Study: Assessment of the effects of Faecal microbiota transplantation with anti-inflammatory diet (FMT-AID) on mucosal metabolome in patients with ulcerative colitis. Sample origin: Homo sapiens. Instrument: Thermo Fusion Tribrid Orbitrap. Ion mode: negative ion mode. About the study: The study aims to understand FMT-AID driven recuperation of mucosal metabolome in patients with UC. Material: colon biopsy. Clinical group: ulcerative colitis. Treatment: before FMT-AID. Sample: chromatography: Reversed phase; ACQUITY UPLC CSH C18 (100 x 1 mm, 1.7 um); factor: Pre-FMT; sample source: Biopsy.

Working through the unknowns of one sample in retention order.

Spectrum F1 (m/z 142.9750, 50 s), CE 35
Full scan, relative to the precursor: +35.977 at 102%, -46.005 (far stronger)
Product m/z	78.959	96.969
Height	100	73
label	O3P-	H2O4P-
ID: Best ion formula, uncertain: CH4O6P-.

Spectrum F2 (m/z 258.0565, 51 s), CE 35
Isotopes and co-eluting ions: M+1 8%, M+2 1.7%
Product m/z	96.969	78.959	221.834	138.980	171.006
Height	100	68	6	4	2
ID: [M+Cl]- of C8H15NO6; a weak lead is N-acetylglucosamine, CC(=O)NC1C(O)OC(CO)C(O)C1O or something close to it. Likely class: Organooxygen compounds. What was isolated is the M+2 isotope of that ion.

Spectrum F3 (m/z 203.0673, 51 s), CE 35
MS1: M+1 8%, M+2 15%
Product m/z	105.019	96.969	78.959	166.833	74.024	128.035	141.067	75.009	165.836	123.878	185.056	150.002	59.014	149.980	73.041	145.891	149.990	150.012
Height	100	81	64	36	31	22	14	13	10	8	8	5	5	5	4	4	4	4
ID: Ion C7H11N2O5-, likely [M-H]- of C7H12N2O5; structure open. Some main peaks are unassigned, so the spectrum may be mixed.
